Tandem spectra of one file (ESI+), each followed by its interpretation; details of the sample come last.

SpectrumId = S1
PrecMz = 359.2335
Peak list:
200.1415=100
155.1194=94 C8H15N2O+
141.1032=66 C7H13N2O+
86.0970=56 C5H12N+
183.1143=44 C9H15N2O2+
120.0807=37 C8H10N+
129.1034=34 C6H13N2O+
138.0921=22 C8H12NO+
132.1037=20 C6H14NO2+
235.1114=17
166.0870=15 C9H12NO2+
110.0247=13 C5H4NO2+
113.1084=12 C6H13N2+
130.0659=11 C9H8N+
98.0242=11 C4H4NO2+
245.1896=9
201.1449=9
171.1145=9 C8H15N2O2+
84.0808=8 C5H10N+
155.0823=7 C7H11N2O2+
228.1375=7 C15H18NO+
156.1229=6
END
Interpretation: Likely formula C16H30N4O5 ([M+H]+, ion C16H31N4O5+). Class: Polypeptides. Confidence 0.97. Retention 185 s.
Possible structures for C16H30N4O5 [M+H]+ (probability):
Asn-Leu-Leu, CC(C)CC(NC(=O)C(CC(C)C)NC(=O)C(N)CC(N)=O)C(=O)O: 0.30
other: 0.70

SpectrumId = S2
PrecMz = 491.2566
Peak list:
263.1422=100 C19H19O+
227.1056=68 C15H15O2+
199.1100=61
201.1259=35
70.0658=19 C4H8N+
166.0877=17 C9H12NO2+
264.1458=17
326.1731=11
228.1080=11
229.1194=10 C10H17N2O4+
200.1131=10
102.0561=9 C4H8NO2+
265.1575=8
120.0814=8 C8H10N+
187.1097=7
183.1138=6 C9H15N2O2+
72.0813=6 C4H10N+
181.0989=5 C9H13N2O2+
491.2595=5
202.1268=4
209.0936=3
167.0889=3
END
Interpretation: Likely formula C24H34N4O7 ([M+H]+, ion C24H35N4O7+). A better scan would help confirm this. Confidence 0.93. Retention 186 s.

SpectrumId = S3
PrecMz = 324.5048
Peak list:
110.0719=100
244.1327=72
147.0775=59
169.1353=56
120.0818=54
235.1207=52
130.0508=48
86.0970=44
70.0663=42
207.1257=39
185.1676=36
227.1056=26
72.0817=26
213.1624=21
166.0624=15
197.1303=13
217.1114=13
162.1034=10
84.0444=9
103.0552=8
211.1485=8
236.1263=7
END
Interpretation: By mass alone: 86.0970 C5H12N+, 72.0817 C4H10N+, 70.0663 C4H8N+. Retention 187 s.

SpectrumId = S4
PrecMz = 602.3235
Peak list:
244.0962=100
358.1410=67
216.1009=36
200.1419=34 C14H18N+
226.0851=19
471.2268=18
228.1373=18 C15H18NO+
341.1148=16
359.1400=13 C10H23N4O10+
199.0740=12
245.0984=12
227.0700=11
324.0876=9
339.1714=8
87.0560=7 C3H7N2O+
323.1035=7
322.1440=7
294.1497=7
102.0557=6 C4H8NO2+
157.0627=6
245.1894=6 C17H25O+
443.2316=6
END
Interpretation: [M+H]+ of C25H43N7O10; a weak lead is CC(C)CC(NC(=O)C(CC(C)C)NC(=O)C(CC(N)=O)NC(=O)C(CCC(=O)O)NC(=O)C(N)CC(N)=O)C(=O)O or something close to it. Confidence 0.52. Retention 188 s.
Possible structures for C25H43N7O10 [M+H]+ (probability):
CC(C)CC(NC(=O)C(CC(C)C)NC(=O)C(CC(N)=O)NC(=O)C(CCC(=O)O)NC(=O)C(N)CC(N)=O)C(=O)O: 0.18
CCC(C)C(NC(=O)C(CC(N)=O)NC(=O)C(CCC(=O)O)NC(=O)C(N)CC(N)=O)C(=O)NC(CC(C)C)C(=O)O (in silico): 0.03
other: 0.79

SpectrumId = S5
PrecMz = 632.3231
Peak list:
215.1419=100 C15H19O+
243.1371=92 C16H19O2+
197.1311=41 C15H17+
372.1816=36
259.0956=33
225.1267=30 C16H17O+
132.1031=27 C6H14NO2+
354.1714=26
102.0557=26 C4H8NO2+
231.1003=22 C14H15O3+
241.0844=21
216.1449=12
244.1407=12
373.1861=11
86.0979=11 C5H12N+
213.0895=10
501.2269=10
390.1947=9
261.1480=9 C16H21O3+
355.1733=7
195.0793=6 C14H11O+
226.1307=6
END
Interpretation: Likely formula C27H45N5O12 ([M+H]+, ion C27H46N5O12+). A better scan would help confirm this. Confidence 0.82. Retention 188 s.

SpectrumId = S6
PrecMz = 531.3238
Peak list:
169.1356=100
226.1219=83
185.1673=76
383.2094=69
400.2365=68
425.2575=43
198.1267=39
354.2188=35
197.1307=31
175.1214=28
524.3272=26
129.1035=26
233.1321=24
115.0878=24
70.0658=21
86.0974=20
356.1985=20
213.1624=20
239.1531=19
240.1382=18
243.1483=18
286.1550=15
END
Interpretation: By mass alone: 115.0878 C5H11N2O+, 86.0974 C5H12N+, 70.0658 C4H8N+. Retention 189 s.

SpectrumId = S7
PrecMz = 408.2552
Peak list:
86.0972=100 C5H12N+
199.1827=61 C11H23N2O+
182.0836=21
136.0778=20
165.0560=18 C9H9O3+
295.1687=12
227.1783=7 C17H23+
70.0664=7 C4H8N+
200.1832=6
87.1007=5
137.0771=4
166.0612=4
157.0954=3
120.0823=3
147.0469=3
123.0459=3
183.0847=2
333.1670=2
316.1241=2
375.1691=2
262.1162=2
84.0446=2
END
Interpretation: [M+H]+ of C21H33N3O5; a weak lead is Ile-Ile-Tyr, CCC(C)C(N)C(=O)NC(C(=O)NC(Cc1ccc(O)cc1)C(=O)O)C(C)CC or something close to it. Class: Polypeptides. Confidence 0.52. Retention 190 s.
Possible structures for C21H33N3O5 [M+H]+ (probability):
Ile-Ile-Tyr, CCC(C)C(N)C(=O)NC(C(=O)NC(Cc1ccc(O)cc1)C(=O)O)C(C)CC: 0.13
Ile-Leu-Tyr, CCC(C)C(N)C(=O)NC(CC(C)C)C(=O)NC(Cc1ccc(O)cc1)C(=O)O: 0.08
Leu-Leu-Tyr, CC(C)CC(N)C(=O)NC(CC(C)C)C(=O)NC(Cc1ccc(O)cc1)C(=O)O: 0.06
Leu-Ile-Tyr, CCC(C)C(NC(=O)C(N)CC(C)C)C(=O)NC(Cc1ccc(O)cc1)C(=O)O: 0.06
other: 0.67

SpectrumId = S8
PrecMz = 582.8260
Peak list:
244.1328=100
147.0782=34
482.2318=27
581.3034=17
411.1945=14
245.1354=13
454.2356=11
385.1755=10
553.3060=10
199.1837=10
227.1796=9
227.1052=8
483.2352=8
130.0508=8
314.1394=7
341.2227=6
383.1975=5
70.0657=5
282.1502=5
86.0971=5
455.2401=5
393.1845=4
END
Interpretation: By mass alone: 86.0971 C5H12N+, 70.0657 C4H8N+. Retention 190 s.

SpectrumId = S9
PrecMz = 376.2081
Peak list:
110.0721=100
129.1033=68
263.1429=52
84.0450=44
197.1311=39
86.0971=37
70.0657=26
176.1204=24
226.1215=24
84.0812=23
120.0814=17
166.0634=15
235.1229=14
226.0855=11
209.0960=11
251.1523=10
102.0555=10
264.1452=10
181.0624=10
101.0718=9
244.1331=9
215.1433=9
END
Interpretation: Candidate ion formulas, none certain: C20H30N3O2S+ (score 0.13, explains 93%). By mass alone: 102.0555 C4H8NO2+, 101.0718 C4H9N2O+, 86.0971 C5H12N+, 84.0812 C5H10N+, 84.0450 C4H6NO+, 70.0657 C4H8N+. Retention 191 s.

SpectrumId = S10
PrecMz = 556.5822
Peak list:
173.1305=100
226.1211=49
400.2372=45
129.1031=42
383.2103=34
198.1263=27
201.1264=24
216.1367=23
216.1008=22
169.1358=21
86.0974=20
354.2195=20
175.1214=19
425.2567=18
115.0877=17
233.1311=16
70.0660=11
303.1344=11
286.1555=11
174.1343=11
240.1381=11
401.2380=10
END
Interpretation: By mass alone: 115.0877 C5H11N2O+, 86.0974 C5H12N+, 70.0660 C4H8N+. Retention 191 s.

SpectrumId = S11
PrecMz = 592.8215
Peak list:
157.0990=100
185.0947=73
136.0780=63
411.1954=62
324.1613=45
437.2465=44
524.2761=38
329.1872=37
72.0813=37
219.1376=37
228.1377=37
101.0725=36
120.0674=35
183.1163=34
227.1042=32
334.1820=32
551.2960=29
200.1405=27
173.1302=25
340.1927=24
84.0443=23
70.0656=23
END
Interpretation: By mass alone: 101.0725 C4H9N2O+, 72.0813 C4H10N+, 70.0656 C4H8N+. Retention 191 s.

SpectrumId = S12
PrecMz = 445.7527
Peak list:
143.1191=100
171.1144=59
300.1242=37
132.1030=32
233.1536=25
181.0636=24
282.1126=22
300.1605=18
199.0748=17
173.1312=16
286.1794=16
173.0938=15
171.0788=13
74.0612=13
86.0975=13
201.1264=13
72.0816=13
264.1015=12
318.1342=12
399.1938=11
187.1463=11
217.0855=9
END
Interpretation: By mass alone: 86.0975 C5H12N+, 74.0612 C3H8NO+, 72.0816 C4H10N+. Retention 193 s.

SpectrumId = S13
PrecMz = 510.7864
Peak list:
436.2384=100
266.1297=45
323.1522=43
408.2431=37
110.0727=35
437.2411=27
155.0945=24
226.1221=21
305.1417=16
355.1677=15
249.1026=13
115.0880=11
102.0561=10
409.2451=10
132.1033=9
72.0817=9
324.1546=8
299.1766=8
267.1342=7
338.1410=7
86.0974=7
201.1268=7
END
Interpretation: By mass alone: 115.0880 C5H11N2O+, 102.0561 C4H8NO2+, 86.0974 C5H12N+, 72.0817 C4H10N+. Retention 196 s.

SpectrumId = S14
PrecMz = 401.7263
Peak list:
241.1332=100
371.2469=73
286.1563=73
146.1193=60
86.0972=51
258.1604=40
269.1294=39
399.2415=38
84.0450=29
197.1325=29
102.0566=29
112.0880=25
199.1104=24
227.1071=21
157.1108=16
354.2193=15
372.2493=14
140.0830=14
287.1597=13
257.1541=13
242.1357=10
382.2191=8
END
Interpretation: By mass alone: 146.1193 C7H16NO2+, 102.0566 C4H8NO2+, 86.0972 C5H12N+, 84.0450 C4H6NO+. Retention 196 s.

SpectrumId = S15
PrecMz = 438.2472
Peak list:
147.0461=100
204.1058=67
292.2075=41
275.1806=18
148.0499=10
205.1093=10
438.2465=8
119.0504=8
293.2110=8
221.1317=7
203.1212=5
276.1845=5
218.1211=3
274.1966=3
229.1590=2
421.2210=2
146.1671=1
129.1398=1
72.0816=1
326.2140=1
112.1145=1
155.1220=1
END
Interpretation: [M+H]+ of C25H31N3O4; best candidate, uncertain: Dicoumaroyl Spermidine, O=C(C=Cc1ccc(O)cc1)NCCCCNCCCNC(=O)C=Cc1ccc(O)cc1. Some main peaks are unassigned, so the spectrum may be mixed. Retention 198 s.

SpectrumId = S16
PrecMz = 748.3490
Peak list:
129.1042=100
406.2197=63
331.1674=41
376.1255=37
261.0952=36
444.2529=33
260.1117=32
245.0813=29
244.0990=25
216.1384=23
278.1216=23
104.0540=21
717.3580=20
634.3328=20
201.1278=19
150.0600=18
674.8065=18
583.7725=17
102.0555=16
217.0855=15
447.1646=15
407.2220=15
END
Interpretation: By mass alone: 102.0555 C4H8NO2+. Retention 198 s.

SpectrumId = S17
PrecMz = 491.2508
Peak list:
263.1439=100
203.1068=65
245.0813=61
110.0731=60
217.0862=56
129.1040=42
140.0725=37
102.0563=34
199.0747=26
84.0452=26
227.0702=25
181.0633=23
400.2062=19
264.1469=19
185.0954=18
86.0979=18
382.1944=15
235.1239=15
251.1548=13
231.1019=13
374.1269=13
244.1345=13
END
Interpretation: By mass alone: 140.0725 C7H10NO2+, 129.1040 C6H13N2O+, 102.0563 C4H8NO2+, 86.0979 C5H12N+, 84.0452 C4H6NO+. Retention 199 s.

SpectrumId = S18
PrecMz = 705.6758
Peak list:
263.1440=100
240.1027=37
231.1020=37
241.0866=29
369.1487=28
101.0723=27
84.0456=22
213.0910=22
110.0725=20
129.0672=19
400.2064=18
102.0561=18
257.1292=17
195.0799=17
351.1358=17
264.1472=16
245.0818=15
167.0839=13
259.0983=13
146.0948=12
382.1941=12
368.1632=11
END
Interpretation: By mass alone: 102.0561 C4H8NO2+, 101.0723 C4H9N2O+, 84.0456 C4H6NO+. Retention 201 s.

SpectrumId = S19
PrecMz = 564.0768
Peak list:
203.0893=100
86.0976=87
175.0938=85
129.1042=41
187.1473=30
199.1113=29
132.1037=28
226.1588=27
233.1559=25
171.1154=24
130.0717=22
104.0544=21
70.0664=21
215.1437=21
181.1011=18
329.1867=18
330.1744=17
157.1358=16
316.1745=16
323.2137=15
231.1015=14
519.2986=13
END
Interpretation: By mass alone: 132.1037 C6H14NO2+, 86.0976 C5H12N+, 70.0664 C4H8N+. Retention 203 s.

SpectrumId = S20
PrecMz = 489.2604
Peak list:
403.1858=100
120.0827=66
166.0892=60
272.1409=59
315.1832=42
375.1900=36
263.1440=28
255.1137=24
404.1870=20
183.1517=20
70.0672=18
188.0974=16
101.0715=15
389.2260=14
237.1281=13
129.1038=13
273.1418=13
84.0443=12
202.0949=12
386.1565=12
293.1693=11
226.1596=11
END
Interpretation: Candidate ion formulas, none certain: C30H37N2O2S+ (score 0.08, explains 88%). By mass alone: 129.1038 C6H13N2O+, 101.0715 C4H9N2O+. Retention 204 s.

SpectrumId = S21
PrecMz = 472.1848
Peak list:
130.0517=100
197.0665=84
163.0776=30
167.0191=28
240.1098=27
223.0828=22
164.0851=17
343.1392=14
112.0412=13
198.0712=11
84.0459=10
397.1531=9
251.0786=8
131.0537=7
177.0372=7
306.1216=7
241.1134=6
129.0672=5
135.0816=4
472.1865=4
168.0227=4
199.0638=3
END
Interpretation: Mass differences fit C5H7NO3 to 343.1392. By mass alone: 84.0459 C4H6NO+. Retention 212 s.

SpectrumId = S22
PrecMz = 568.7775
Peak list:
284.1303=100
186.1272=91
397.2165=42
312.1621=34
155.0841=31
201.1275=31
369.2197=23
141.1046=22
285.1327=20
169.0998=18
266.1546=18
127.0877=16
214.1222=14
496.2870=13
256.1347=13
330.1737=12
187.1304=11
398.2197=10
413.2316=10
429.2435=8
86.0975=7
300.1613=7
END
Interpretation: By mass alone: 86.0975 C5H12N+. Retention 212 s.

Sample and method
Organism: Mus musculus
Instrument: impact
Method: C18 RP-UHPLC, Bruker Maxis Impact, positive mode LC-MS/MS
Keywords: GNPS, Metabolomics, mus musculus
